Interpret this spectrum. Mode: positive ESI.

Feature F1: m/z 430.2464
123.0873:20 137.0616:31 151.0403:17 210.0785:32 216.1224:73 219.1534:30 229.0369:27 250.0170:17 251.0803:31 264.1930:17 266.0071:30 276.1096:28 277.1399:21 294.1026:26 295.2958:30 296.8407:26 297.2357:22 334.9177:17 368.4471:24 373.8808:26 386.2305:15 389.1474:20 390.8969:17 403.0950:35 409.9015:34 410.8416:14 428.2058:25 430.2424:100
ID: Best ion formula, uncertain: C21H36NO8+. This scan alone may not settle the call. Some main peaks are unassigned, so the spectrum may be mixed. RT 3.0 min.

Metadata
Organism or sample type: Homo sapiens
MS platform: maXis
Method: C18 reverse phase, ESI positive, maXis
Extract: ethanol-water 1:1
Material: facial skin swab
Clinical group: healthy
Data set: Shiseido skin samples
Tags: skin, beauty products
